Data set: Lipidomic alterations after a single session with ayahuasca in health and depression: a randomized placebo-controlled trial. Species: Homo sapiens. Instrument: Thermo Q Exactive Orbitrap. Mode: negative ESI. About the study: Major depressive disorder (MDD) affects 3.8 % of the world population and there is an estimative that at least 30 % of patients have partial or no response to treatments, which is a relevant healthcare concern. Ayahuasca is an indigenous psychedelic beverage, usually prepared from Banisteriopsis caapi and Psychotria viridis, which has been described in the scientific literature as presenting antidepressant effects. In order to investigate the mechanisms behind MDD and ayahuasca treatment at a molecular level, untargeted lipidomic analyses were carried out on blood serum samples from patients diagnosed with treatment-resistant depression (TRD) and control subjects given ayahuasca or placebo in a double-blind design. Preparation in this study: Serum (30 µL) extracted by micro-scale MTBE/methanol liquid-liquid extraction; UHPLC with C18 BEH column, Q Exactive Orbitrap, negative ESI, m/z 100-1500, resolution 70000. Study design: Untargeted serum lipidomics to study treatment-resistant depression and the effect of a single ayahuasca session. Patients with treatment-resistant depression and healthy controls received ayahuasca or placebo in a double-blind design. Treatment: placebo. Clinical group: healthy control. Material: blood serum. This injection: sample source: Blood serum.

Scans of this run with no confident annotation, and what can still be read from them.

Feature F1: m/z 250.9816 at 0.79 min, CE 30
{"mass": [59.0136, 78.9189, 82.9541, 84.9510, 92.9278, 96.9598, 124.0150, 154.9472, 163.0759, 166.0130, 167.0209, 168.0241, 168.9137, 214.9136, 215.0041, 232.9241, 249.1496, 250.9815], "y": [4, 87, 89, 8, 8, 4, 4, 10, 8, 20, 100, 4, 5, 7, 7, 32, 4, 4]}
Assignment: Reads as inorganic or metal-containing ion. Estimated probability 0.80.

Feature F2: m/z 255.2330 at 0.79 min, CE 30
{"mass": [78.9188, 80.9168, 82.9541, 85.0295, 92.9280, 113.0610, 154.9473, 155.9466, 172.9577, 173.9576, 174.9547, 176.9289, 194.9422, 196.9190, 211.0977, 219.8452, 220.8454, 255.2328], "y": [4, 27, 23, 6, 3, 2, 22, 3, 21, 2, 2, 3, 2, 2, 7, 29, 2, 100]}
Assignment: C16H31O2-; most likely C16H32O2 as [M-H]-. No structure assigned. Much of the strong signal is not assigned to this ion. The spectrum may be mixed.

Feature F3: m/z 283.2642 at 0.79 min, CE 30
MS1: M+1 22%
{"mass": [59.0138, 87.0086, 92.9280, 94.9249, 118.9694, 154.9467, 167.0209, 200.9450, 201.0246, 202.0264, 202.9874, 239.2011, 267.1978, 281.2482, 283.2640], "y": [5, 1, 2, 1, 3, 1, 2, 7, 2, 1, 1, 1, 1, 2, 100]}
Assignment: C18H35O2-; most likely C18H36O2 as [M-H]-. No structure assigned.

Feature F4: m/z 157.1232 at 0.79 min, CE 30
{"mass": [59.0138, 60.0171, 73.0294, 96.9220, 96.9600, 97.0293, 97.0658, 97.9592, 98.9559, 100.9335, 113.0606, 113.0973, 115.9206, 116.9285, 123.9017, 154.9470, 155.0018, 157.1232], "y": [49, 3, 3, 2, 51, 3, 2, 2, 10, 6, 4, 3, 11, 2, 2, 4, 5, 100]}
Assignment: Tentative composition C9H17O2-. The spectrum may be mixed.

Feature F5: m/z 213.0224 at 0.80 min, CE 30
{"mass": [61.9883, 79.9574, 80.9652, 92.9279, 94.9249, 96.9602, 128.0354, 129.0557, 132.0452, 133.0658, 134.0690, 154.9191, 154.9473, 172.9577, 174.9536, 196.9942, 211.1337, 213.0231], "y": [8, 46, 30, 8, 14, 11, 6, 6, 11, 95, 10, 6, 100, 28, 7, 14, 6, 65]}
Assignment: Reads as inorganic or metal-containing ion. Estimated probability 0.80. The spectrum may be mixed.

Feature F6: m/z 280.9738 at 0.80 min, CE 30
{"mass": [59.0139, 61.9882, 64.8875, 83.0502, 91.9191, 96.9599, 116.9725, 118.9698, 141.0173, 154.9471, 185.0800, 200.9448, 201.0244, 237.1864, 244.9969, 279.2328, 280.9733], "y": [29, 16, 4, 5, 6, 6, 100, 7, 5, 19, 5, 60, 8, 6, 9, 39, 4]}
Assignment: Reads as inorganic or metal-containing ion. This scan alone may not settle the call. Estimated probability 0.78.

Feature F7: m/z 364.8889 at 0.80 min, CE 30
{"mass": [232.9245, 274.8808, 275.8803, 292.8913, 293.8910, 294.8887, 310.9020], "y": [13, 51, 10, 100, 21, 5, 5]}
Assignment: Reads as inorganic or metal-containing ion. Estimated probability 0.80.

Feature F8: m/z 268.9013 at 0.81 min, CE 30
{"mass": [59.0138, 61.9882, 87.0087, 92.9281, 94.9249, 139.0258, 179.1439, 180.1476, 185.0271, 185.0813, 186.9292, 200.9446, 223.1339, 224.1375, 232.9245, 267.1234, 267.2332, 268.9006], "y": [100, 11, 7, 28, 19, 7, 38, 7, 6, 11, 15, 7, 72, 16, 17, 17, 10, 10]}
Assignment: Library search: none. No formula scored well. Mass differences fit HCl to 232.9245. Low-mass fragments fit 59.0138 C2H3O2-.

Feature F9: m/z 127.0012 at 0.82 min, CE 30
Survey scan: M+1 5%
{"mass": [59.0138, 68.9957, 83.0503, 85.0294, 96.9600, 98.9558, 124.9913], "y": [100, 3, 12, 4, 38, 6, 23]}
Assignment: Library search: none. No formula scored well. Low-mass fragments fit 59.0138 C2H3O2-.

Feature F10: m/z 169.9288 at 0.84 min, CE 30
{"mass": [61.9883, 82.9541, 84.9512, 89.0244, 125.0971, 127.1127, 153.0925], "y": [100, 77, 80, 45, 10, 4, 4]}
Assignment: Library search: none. No formula scored well.

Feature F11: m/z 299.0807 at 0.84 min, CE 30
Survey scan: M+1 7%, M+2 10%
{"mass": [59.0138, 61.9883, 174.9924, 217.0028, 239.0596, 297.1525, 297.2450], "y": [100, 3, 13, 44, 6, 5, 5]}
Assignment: [M+Cl]- of C13H16N2O4; best candidate, uncertain: Phenylacetylglutamine, NC(=O)CCC(NC(=O)Cc1ccccc1)C(=O)O. This ion alone may not settle the call. Estimated probability 0.63.
Assigned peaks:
- 59.0138 C2H3O2-
- 174.9924 C5H4ClN2O3-
- 217.0028 C7H6ClN2O4-
- 239.0596 C11H12ClN2O2-

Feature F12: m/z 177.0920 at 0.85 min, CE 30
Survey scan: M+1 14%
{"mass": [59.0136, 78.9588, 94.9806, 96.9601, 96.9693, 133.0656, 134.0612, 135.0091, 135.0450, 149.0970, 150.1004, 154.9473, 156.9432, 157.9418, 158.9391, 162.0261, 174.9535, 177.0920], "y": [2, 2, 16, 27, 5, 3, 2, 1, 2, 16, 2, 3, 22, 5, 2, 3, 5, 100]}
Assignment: C11H13O2-; most likely C11H14O2 as [M-H]-. No structure assigned.

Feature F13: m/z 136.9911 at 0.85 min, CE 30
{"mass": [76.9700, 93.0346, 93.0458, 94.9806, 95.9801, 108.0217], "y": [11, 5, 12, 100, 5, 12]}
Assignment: Reads as inorganic or metal-containing ion. Estimated probability 0.80. The spectrum may be mixed.

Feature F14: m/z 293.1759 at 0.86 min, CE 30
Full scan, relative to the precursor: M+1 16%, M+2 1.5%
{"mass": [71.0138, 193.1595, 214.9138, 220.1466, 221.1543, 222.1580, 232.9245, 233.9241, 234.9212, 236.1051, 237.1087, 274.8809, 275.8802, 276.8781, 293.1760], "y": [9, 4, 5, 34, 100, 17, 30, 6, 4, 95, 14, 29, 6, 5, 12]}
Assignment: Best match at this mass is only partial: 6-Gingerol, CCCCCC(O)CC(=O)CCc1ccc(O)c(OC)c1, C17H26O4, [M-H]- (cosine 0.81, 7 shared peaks). Tentative formulas, best first: C17H25O4- (score 0.86, explains 52%). If C17H25O4-: fragment formulas: 221.1543 C14H21O2-, 71.0138 C3H3O2-.

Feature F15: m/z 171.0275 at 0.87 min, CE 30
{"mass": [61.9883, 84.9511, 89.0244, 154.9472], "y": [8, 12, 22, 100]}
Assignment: Reads as inorganic or metal-containing ion. Estimated probability 0.80. The spectrum may be mixed.

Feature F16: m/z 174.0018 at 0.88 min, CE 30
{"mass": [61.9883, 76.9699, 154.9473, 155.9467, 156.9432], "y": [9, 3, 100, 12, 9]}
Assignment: Reads as inorganic or metal-containing ion. Estimated probability 0.80. The spectrum may be mixed.

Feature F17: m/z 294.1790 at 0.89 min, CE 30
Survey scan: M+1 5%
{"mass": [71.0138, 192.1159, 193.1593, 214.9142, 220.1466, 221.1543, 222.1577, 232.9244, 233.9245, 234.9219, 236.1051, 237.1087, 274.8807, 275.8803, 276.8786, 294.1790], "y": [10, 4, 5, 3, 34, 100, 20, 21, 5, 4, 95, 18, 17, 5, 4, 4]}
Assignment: [M-H]- of C17H26O4; best candidate, uncertain: CC(C)(C)C1=CC(O)(CCC(=O)O)C=C(C(C)(C)C)C1=O. What was isolated is the M+1 isotope of that ion. Estimated probability 0.64.

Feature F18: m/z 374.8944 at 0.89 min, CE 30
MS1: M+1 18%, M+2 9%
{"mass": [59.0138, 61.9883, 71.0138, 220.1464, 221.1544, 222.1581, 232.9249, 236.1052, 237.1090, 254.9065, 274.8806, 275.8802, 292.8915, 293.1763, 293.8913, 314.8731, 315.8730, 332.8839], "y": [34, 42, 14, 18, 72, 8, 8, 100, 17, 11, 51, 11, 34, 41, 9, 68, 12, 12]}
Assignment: Reads as inorganic or metal-containing ion. This scan alone may not settle the call. Estimated probability 0.78.

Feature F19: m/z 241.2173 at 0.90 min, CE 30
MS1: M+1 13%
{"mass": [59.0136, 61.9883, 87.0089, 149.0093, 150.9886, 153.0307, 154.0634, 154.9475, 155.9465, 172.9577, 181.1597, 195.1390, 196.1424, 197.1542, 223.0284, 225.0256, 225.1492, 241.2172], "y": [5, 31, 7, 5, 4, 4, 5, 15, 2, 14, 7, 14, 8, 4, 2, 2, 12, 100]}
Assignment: Tentative composition C15H29O2-.

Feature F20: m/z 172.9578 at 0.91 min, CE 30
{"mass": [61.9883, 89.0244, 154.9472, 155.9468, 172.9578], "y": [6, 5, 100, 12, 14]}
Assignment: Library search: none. Tentative formulas, best first: C5H2ClN2OS- (score 0.33, explains 44%). Mass differences fit H2O to 154.9472.

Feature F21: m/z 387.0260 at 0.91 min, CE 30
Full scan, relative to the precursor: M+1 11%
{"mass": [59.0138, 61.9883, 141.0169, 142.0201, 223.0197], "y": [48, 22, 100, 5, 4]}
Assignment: Likely salt cluster ion: C10H15O10Na4-. Estimated probability 0.86.

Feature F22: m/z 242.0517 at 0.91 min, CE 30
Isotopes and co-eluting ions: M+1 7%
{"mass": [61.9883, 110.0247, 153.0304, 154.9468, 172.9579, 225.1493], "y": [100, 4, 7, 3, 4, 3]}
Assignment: Tentative composition C6H12NO9-. This spectrum alone may not be enough to confirm it. Estimated probability 0.78.

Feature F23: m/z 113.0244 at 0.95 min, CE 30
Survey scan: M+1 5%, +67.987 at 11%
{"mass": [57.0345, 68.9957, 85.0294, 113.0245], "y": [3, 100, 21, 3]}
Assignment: C5H5O3-; most likely C5H6O3 as [M-H]-. No structure assigned. Much of the strong signal is not assigned to this ion.

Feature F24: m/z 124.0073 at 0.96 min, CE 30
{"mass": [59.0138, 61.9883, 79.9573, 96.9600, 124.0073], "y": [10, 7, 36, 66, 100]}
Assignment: Ion formula C2H6NO3S-; adduct and structure open.

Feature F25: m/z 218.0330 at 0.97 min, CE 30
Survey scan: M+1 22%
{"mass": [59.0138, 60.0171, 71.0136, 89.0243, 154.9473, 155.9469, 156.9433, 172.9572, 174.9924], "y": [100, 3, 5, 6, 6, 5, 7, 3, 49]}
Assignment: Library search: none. No formula scored well. Low-mass fragments fit 89.0243 C3H5O3-, 59.0138 C2H3O2-.
